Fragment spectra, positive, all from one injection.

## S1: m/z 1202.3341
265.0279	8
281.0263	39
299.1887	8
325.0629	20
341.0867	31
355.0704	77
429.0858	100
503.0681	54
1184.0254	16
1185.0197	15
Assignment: Reads as siloxane background ion. This scan alone may not settle the call. tR 25.9 min.

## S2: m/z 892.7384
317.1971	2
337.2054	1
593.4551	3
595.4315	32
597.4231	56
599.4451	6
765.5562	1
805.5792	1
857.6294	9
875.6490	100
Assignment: Tentative composition C57H98NO6+. Some main peaks are unassigned, so the spectrum may be mixed. tR 25.9 min.

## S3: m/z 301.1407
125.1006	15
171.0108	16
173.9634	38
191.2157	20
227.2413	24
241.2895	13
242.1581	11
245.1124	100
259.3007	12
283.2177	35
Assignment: Ion formula C16H22NaO4+; adduct and structure open. Another ion of the same compound would help confirm this. tR 26.0 min.

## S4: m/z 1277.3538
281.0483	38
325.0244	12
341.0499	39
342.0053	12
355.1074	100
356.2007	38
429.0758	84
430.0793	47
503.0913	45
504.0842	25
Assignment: Reads as siloxane background ion. This scan alone may not settle the call. tR 26.1 min.

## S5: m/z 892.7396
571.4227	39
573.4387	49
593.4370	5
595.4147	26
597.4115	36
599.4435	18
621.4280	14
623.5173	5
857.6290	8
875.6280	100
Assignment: Ion formula C57H98NO6+; adduct and structure open. This scan alone may not settle the call. Some main peaks are unassigned, so the spectrum may be mixed. tR 26.1 min.

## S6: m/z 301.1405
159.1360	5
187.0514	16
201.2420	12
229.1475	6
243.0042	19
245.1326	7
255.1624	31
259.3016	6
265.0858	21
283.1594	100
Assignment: Tentative composition C16H22NaO4+. This scan alone may not settle the call. Some main peaks are unassigned, so the spectrum may be mixed. tR 26.2 min.

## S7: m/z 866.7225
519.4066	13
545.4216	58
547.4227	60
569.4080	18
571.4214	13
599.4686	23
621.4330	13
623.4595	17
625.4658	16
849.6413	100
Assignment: Tentative composition C55H96NO6+. Class: Glycerolipids. tR 26.2 min.
Peak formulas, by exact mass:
  599.4686: C38H63O5+
  571.4214: C35H57NO5+•
  569.4080: C35H55NO5+•
  547.4227: C33H57NO5+•
  545.4216: C34H57O5+

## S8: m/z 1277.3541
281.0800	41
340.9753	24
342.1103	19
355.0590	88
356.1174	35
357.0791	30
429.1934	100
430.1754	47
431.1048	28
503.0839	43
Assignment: Reads as siloxane background ion. This scan alone may not settle the call. tR 26.2 min.

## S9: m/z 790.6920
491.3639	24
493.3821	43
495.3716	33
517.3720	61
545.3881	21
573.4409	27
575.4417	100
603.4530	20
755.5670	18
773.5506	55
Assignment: Ion formula C49H92NO6+; adduct and structure open. This scan alone may not settle the call. Some main peaks are unassigned, so the spectrum may be mixed. tR 26.2 min.

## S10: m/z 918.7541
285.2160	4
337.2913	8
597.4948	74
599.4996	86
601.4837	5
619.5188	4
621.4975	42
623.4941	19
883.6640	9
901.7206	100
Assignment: Ion formula C59H100NO6+; adduct and structure open. This scan alone may not settle the call. tR 26.2 min.

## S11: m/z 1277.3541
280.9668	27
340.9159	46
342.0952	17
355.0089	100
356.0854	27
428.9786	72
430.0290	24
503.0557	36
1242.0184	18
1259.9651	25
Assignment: Reads as siloxane background ion. This scan alone may not settle the call. tR 26.2 min.

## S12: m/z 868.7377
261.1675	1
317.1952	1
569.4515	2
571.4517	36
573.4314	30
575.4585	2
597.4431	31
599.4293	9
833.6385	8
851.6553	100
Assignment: Ion formula C55H98NO6+; adduct and structure open. This scan alone may not settle the call. Some main peaks are unassigned, so the spectrum may be mixed. tR 26.3 min.

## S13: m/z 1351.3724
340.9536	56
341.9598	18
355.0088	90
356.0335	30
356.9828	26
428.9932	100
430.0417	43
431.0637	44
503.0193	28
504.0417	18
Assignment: Reads as siloxane background ion. This scan alone may not settle the call. tR 26.4 min.

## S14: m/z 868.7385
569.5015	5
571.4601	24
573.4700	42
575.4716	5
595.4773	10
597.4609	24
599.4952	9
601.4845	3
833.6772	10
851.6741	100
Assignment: Ion formula C55H98NO6+; adduct and structure open. This scan alone may not settle the call. Some main peaks are unassigned, so the spectrum may be mixed. tR 26.4 min.

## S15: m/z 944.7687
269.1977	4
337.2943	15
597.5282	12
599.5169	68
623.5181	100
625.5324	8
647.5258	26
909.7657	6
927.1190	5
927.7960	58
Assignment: Tentative composition C61H102NO6+. tR 26.5 min.
Peak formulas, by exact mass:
  647.5258: C40H71O6+
  625.5324: C45H69O+
  623.5181: C45H67O+
  599.5169: C43H67O+
  597.5282: C43H67N+•

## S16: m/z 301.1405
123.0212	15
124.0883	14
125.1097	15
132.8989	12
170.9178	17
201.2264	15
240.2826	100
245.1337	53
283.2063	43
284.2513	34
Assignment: Ion formula C16H22NaO4+; adduct and structure open. Another ion of the same compound would help confirm this. Some main peaks are unassigned, so the spectrum may be mixed. tR 26.5 min.

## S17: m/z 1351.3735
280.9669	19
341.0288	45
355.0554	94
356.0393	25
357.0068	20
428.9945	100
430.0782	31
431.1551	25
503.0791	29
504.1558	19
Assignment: Reads as siloxane background ion. This scan alone may not settle the call. tR 26.5 min.

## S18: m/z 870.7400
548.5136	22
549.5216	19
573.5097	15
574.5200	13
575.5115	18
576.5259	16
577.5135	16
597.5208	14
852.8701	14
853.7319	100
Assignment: Tentative composition C55H98NO6+. The selected precursor is its M+2 isotope peak. tR 26.5 min.

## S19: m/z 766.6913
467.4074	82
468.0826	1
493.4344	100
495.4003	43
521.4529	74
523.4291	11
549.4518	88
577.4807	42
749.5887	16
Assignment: Ion formula C47H92NO6+; adduct and structure open. tR 26.5 min.

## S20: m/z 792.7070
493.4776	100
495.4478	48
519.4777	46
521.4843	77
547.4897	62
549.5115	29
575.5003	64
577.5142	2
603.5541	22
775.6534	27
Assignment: Ion formula C49H94NO6+; adduct and structure open. tR 26.6 min.

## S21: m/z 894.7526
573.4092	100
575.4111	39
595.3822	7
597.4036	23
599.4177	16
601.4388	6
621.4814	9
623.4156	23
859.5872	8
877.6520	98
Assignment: Tentative composition C57H100NO6+. Some main peaks are unassigned, so the spectrum may be mixed. tR 26.7 min.

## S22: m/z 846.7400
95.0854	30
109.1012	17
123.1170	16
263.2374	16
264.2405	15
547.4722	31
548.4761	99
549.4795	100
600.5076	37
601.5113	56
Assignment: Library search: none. Formula: undetermined. Small ions: 123.1170 C9H15+, 109.1012 C8H13+, 95.0854 C7H11+. tR 26.7 min.

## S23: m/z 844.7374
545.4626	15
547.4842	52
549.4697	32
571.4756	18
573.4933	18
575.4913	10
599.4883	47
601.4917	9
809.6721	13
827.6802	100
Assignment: Ion formula C53H98NO6+; adduct and structure open. tR 26.8 min.

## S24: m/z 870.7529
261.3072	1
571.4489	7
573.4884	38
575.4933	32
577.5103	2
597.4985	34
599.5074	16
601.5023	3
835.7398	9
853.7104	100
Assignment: Ion formula C55H100NO6+; adduct and structure open. This scan alone may not settle the call. tR 26.9 min.

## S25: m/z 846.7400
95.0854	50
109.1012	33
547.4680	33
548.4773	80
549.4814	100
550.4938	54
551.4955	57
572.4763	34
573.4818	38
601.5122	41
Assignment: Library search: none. Formula: undetermined. Small ions: 109.1012 C8H13+, 95.0854 C7H11+. tR 26.9 min.

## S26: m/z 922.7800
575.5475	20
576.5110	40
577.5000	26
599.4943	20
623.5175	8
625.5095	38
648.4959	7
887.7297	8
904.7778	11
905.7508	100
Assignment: Ion formula C59H104NO6+; adduct and structure open. This scan alone may not settle the call. tR 26.9 min.

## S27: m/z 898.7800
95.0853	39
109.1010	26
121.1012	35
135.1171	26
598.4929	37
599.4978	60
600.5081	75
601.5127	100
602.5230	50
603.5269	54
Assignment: Tentative composition C57H104NO6+. This scan alone may not settle the call. tR 27.0 min.

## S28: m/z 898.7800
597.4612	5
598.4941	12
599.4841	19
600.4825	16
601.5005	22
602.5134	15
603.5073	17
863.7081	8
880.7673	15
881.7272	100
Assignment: Tentative composition C57H104NO6+. Some main peaks are unassigned, so the spectrum may be mixed. tR 27.0 min.

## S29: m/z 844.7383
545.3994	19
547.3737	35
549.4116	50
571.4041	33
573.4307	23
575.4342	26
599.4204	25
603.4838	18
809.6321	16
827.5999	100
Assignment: Ion formula C53H98NO6+; adduct and structure open. This scan alone may not settle the call. Some main peaks are unassigned, so the spectrum may be mixed. tR 27.0 min.

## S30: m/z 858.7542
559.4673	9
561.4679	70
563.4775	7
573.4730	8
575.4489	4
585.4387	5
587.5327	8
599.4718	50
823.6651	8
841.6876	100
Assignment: Tentative composition C54H100NO6+. Some main peaks are unassigned, so the spectrum may be mixed. tR 27.0 min.

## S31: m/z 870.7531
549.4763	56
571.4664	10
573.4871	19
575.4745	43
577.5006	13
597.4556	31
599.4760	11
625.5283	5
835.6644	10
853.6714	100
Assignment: Ion formula C55H100NO6+; adduct and structure open. Some main peaks are unassigned, so the spectrum may be mixed. tR 27.0 min.

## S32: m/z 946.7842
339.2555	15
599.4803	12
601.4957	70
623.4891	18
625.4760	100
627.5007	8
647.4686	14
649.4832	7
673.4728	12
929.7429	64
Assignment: Tentative composition C61H104NO6+. tR 27.0 min.

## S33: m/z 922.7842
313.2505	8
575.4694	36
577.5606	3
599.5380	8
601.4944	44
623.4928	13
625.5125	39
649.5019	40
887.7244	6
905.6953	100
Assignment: Ion formula C59H104NO6+; adduct and structure open. Some main peaks are unassigned, so the spectrum may be mixed. tR 27.1 min.

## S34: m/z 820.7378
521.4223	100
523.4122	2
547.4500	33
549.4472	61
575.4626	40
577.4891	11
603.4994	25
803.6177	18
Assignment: Tentative composition C51H98NO6+. tR 27.1 min.

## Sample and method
Source: Homo sapiens
Mass spectrometer: LTQ Velos ETD
Sample: material: blood plasma; method: LC-MS/MS lipidomics, positive mode; clinical group: undiagnosed disease network participant (proband or relative)
Project: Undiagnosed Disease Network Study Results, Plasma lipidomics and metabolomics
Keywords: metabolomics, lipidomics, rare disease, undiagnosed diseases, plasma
